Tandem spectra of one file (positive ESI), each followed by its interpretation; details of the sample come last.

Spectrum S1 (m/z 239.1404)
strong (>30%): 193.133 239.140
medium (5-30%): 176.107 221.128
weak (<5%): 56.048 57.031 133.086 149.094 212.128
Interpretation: Losses from the precursor: H2O to 221.128, CH2O2 to 193.133. Tentative formulas, best first: C12H19N2O3+ (56% of fragment height). Top candidate: [M+H]+ of C12H18N2O3. If C12H19N2O3+: peaks explained: 221.128 C12H17N2O2+, 212.128 C11H18NO3+, 193.133 C11H17N2O+, 176.107 C11H14NO+. Retention 1655 s.

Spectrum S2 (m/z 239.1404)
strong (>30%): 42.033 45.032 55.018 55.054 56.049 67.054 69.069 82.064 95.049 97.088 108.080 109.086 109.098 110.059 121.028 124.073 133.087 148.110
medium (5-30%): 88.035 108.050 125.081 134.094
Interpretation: Best ion formula, uncertain: C12H19N2O3+. Retention 1656 s.
Fragment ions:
  42.033 C2H4N+
  55.018 C3H3O+
  55.054 C4H7+
  56.049 C3H6N+
  67.054 C5H7+
  69.069 C5H9+
  82.064 C5H8N+
  95.049 C6H7O+
  108.080 C7H10N+
  110.059 C6H8NO+
  121.028 C7H5O2+
Candidates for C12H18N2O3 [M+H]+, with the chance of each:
  Nealbarbital, C=CCC1(CC(C)(C)C)C(=O)NC(=O)NC1=O 35%
  CC(C)C=CC1(C(C)C)C(=O)NC(=O)NC1=O 4%
  none of these 61%

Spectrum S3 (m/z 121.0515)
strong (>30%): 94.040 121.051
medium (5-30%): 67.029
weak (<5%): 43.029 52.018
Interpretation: [M+H]+ of C5H4N4, probably Purine, c1ncc2nc[nH]c2n1. Retention 1657 s.
Fragment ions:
  52.018 C3H2N+ (C2H3N3 lost)
  67.029 C3H3N2+ (C2H2N2 lost)
  94.040 C4H4N3+ (HCN lost)
  121.051 C5H5N4+ precursor
Candidates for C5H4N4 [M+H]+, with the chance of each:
  Purine, c1ncc2nc[nH]c2n1 86%
  none of these 14%

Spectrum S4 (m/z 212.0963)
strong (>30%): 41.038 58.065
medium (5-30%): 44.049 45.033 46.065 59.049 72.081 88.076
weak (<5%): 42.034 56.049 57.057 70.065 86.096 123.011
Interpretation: [M]+ of C7H18NO4S, probably C[N+](C)(CCO)CCCS(=O)(=O)[O-]. Retention 1661 s.
Fragment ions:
  41.038 C3H5+
  42.034 C2H4N+
  44.049 C2H6N+
  45.033 C2H5O+
  46.065 C2H8N+
  58.065 C3H8N+ dimethyliminium
  59.049 C3H7O+
  70.065 C4H8N+
  72.081 C4H10N+
  88.076 C4H10NO+
  123.011 C3H7O3S+ (C4H11NO lost)
Candidates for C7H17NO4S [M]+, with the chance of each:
  C[N+](C)(CCO)CCCS(=O)(=O)[O-] 81%
  none of these 19%

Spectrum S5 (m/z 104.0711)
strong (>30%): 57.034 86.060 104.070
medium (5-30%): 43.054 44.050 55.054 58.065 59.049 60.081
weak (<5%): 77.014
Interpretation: Tentatively 3-aminoisobutanoic acid, CC(CN)C(=O)O or a related isomer (C4H9NO2, [M+H]+). Retention 1662 s.
Fragment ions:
  43.054 C3H7+ (CH3NO2 lost)
  44.050 C2H6N+ (C2H4O2 lost)
  57.034 C3H5O+ (CH5NO lost)
  58.065 C3H8N+ (CH2O2 lost)
  59.049 C3H7O+ (CH3NO lost)
  60.081 C3H10N+ (CO2 lost)
  86.060 C4H8NO+ (H2O lost)
  104.070 C4H10NO2+ precursor
Candidates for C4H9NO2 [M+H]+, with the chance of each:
  3-aminoisobutanoic acid, CC(CN)C(=O)O 39%
  none of these 61%

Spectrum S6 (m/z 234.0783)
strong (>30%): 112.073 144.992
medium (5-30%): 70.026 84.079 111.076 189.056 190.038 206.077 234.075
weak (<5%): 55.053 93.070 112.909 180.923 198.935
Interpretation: Ion C7H17NNaO4S+, likely [M+Na]+ of C7H17NO4S; structure open. Likely class: Organic sulfonic acids and derivatives. Retention 1672 s.
Fragment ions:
  70.026 CH5NNaO+
  112.073 C4H11NNaO+
  144.992 C3H6NaO3S+ (C4H11NO lost)
  189.056 C6H14NaO3S+ (CH3NO lost)
  234.075 C7H17NNaO4S+ precursor
Candidates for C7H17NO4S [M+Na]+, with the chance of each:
  C[N+](C)(CCO)CCCS(=O)(=O)[O-] 31%
  none of these 69%

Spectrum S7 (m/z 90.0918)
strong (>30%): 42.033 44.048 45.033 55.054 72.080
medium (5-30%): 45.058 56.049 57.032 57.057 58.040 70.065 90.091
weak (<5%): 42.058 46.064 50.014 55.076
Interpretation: Tentatively Dimethylethanolamine, CN(C)CCO (C4H11NO, [M+H]+). Retention 1674 s.
Fragment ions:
  42.033 C2H4N+ (C2H8O lost)
  44.048 C2H6N+ (C2H6O lost)
  45.033 C2H5O+ (C2H7N lost)
  55.054 C4H7+ (H2O + NH3 lost)
  56.049 C3H6N+ (CH6O lost)
  72.080 C4H10N+ (H2O lost)
  90.091 C4H12NO+ precursor
Candidates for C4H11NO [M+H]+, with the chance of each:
  Dimethylethanolamine, CN(C)CCO 56%
  3-aminobutan-2-ol, CC(N)C(C)O 15%
  none of these 29%

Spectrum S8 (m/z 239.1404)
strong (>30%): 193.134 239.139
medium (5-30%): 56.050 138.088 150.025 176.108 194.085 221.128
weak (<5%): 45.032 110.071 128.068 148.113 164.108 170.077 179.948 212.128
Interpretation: Ion C12H19N2O3+, likely [M+H]+ of C12H18N2O3; structure open. This scan alone may not settle the call. Retention 1684 s.
Fragment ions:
  56.050 C3H6N+
  193.134 C11H17N2O+ (CH2O2 lost)
  212.128 C11H18NO3+ (HCN lost)
  221.128 C12H17N2O2+ (H2O lost)
  239.139 C12H19N2O3+ precursor

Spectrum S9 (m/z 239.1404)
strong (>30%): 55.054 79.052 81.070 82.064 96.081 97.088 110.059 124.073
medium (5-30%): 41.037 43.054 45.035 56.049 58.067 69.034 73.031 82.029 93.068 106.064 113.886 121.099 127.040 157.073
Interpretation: Best ion formula, uncertain: C12H19N2O3+. Retention 1685 s.

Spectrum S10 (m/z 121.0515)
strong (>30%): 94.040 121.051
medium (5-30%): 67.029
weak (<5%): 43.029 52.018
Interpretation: [M+H]+ of C5H4N4, probably Purine, c1ncc2nc[nH]c2n1. Retention 1688 s.
Fragment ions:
  52.018 C3H2N+ (C2H3N3 lost)
  67.029 C3H3N2+ (C2H2N2 lost)
  94.040 C4H4N3+ (HCN lost)
  121.051 C5H5N4+ precursor
Candidates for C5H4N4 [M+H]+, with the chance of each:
  Purine, c1ncc2nc[nH]c2n1 86%
  none of these 14%

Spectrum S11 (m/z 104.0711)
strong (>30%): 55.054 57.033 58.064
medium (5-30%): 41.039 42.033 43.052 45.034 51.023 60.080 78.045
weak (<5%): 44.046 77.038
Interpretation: Likely 3-aminoisobutanoic acid, CC(CN)C(=O)O or a close isomer (C4H9NO2, [M+H]+). Likely class: Carboxylic acids and derivatives. Retention 1689 s.
Fragment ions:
  41.039 C3H5+ (CH5NO2 lost)
  42.033 C2H4N+ (C2H6O2 lost)
  45.034 C2H5O+ (C2H5NO lost)
  51.023 C4H3+ (2 H2O + NH3 lost)
  57.033 C3H5O+ (CH5NO lost)
  58.064 C3H8N+ (CH2O2 lost)
  60.080 C3H10N+ (CO2 lost)
Candidates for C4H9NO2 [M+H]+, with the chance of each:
  3-aminoisobutanoic acid, CC(CN)C(=O)O 45%
  none of these 55%

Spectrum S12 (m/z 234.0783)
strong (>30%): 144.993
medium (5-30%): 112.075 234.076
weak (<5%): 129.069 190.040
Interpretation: Ion C7H17NNaO4S+, likely [M+Na]+ of C7H17NO4S; structure open. Retention 1703 s.
Fragment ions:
  112.075 C6H10NO+
  144.993 C3H6NaO3S+ (C4H11NO lost)
  234.076 C7H17NNaO4S+ precursor
Candidates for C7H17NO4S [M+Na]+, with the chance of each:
  C[N+](C)(CCO)CCCS(=O)(=O)[O-] 32%
  none of these 68%

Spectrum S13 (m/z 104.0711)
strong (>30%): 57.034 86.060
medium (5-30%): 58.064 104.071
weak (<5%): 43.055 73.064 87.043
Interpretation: Tentatively 3-aminoisobutanoic acid, CC(CN)C(=O)O or a related isomer (C4H9NO2, [M+H]+). Retention 1705 s.
Fragment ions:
  57.034 C3H5O+ (CH5NO lost)
  58.064 C3H8N+ (CH2O2 lost)
  86.060 C4H8NO+ (H2O lost)
  104.071 C4H10NO2+ precursor
Candidates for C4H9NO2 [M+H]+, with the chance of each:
  3-aminoisobutanoic acid, CC(CN)C(=O)O 40%
  none of these 60%

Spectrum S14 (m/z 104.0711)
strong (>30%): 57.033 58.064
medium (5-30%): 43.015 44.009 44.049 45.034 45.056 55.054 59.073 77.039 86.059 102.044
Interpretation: Likely 3-aminoisobutanoic acid, CC(CN)C(=O)O or a close isomer (C4H9NO2, [M+H]+). Retention 1706 s.
Fragment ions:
  44.049 C2H6N+ (C2H4O2 lost)
  45.034 C2H5O+ (C2H5NO lost)
  57.033 C3H5O+ (CH5NO lost)
  58.064 C3H8N+ (CH2O2 lost)
  86.059 C4H8NO+ (H2O lost)
Candidates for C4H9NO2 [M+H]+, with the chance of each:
  3-aminoisobutanoic acid, CC(CN)C(=O)O 44%
  none of these 56%

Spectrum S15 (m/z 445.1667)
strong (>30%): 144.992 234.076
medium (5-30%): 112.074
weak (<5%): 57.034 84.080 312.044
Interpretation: Best ion formula, uncertain: C14H34N2NaO8S2+. Retention 1713 s.
Fragment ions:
  112.074 C4H11NNaO+

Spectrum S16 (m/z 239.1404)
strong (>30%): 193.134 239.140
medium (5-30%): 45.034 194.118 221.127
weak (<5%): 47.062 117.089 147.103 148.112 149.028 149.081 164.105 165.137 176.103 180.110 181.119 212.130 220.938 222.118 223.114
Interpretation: Composition C12H19N2O3+; not identified further. This scan alone may not settle the call. Retention 1716 s.
Fragment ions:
  45.034 C2H5O+
  148.112 C10H14N+ (C2H5NO3 lost)
  193.134 C11H17N2O+ (CH2O2 lost)
  194.118 C11H16NO2+ (CH3NO lost)
  221.127 C12H17N2O2+ (H2O lost)
  239.140 C12H19N2O3+ precursor
Candidates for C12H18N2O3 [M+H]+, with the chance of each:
  O=C(O)C1C2CNCC(C2)C2CCCC(=O)N21 4%
  2-amino-6-(2-formyl-5-methylpyrrol-1-yl)hexanoic acid, Cc1ccc(C=O)n1CCCCC(N)C(=O)O (in silico) 4%
  O=C(O)C1CC2(CN1)CC1(CCCC1)NC2=O 3%
  none of these 89%

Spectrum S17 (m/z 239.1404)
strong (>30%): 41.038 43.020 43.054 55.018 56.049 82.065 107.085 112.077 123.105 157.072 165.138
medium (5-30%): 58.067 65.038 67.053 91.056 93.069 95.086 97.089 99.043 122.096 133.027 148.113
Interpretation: Best ion formula, uncertain: C12H19N2O3+. Retention 1717 s.
Fragment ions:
  41.038 C3H5+
  43.054 C3H7+
  55.018 C3H3O+
  56.049 C3H6N+
  65.038 C5H5+
  82.065 C5H8N+
  95.086 C7H11+
  107.085 C8H11+
  122.096 C8H12N+
  165.138 C10H17N2+ (C2H2O3 lost)

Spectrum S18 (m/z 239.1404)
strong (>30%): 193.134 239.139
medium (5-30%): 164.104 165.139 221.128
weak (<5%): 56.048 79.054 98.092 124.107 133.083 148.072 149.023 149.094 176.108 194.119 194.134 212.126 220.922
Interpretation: Ion C12H19N2O3+, likely [M+H]+ of C12H18N2O3; structure open. This scan alone may not settle the call. Retention 1719 s.
Fragment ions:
  165.139 C10H17N2+ (C2H2O3 lost)
  193.134 C11H17N2O+ (CH2O2 lost)
  221.128 C12H17N2O2+ (H2O lost)
  239.139 C12H19N2O3+ precursor

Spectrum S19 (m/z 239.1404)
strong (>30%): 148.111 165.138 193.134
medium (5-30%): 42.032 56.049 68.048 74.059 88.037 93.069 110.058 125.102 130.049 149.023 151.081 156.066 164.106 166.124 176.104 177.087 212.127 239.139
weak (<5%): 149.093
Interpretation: Composition C12H19N2O3+; not identified further. This scan alone may not settle the call. Retention 1719 s.
Fragment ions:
  56.049 C3H6N+
  74.059 C3H8NO+
  93.069 C7H9+
  130.049 C5H8NO3+
  149.093 C5H13N2O3+ (C7H6 lost)
  156.066 C7H10NO3+ (C5H9N lost)
  164.106 C10H14NO+ (C2H5NO2 lost)
  165.138 C10H17N2+ (C2H2O3 lost)
  193.134 C11H17N2O+ (CH2O2 lost)
  239.139 C12H19N2O3+ precursor
Candidates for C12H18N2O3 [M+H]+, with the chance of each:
  O=C(O)C1C2CNCC(C2)C2CCCC(=O)N21 4%
  2-amino-6-(2-formyl-5-methylpyrrol-1-yl)hexanoic acid, Cc1ccc(C=O)n1CCCCC(N)C(=O)O (in silico) 4%
  O=C(O)C1CC2(CN1)CC1(CCCC1)NC2=O 3%
  none of these 89%

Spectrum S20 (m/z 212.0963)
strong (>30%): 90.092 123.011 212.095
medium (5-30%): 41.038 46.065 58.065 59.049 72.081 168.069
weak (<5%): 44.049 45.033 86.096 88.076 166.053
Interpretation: Composition C7H18NO4S+; not identified further. Retention 1721 s.
Fragment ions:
  41.038 C3H5+
  45.033 C2H5O+
  46.065 C2H8N+
  58.065 C3H8N+
  59.049 C3H7O+
  72.081 C4H10N+
  88.076 C4H10NO+
  90.092 C4H12NO+
  123.011 C3H7O3S+ (C4H11NO lost)
  168.069 C5H14NO3S+ (C2H4O lost)
  212.095 C7H18NO4S+ precursor
Candidates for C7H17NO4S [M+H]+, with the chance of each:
  C[N+](C)(CCO)CCCS(=O)(=O)[O-] 30%
  none of these 70%

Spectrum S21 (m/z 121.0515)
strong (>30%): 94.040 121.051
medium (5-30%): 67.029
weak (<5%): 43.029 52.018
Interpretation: [M+H]+ of C5H4N4, probably Purine, c1ncc2nc[nH]c2n1. Retention 1723 s.
Fragment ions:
  52.018 C3H2N+ (C2H3N3 lost)
  67.029 C3H3N2+ (C2H2N2 lost)
  94.040 C4H4N3+ (HCN lost)
  121.051 C5H5N4+ precursor
Candidates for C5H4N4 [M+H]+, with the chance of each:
  Purine, c1ncc2nc[nH]c2n1 86%
  none of these 14%

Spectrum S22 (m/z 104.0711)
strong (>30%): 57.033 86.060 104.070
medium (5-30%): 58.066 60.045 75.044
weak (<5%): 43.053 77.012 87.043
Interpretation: Tentatively 3-aminoisobutanoic acid, CC(CN)C(=O)O or a related isomer (C4H9NO2, [M+H]+). Retention 1736 s.
Fragment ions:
  43.053 C3H7+ (CH3NO2 lost)
  57.033 C3H5O+ (CH5NO lost)
  60.045 C2H6NO+ (C2H4O lost)
  75.044 C3H7O2+ (CH3N lost)
  86.060 C4H8NO+ (H2O lost)
  104.070 C4H10NO2+ precursor
Candidates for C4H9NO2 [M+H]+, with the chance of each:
  3-aminoisobutanoic acid, CC(CN)C(=O)O 39%
  none of these 61%

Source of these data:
Sample origin: Mus musculus
MS platform: Agilent 6545 series quadrupole
Preparation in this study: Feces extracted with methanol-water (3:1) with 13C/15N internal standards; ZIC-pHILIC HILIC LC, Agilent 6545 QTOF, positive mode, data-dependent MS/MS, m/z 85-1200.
Time: day 8
Mouse group: C
Strain: C57BL/6
Material: feces
Title: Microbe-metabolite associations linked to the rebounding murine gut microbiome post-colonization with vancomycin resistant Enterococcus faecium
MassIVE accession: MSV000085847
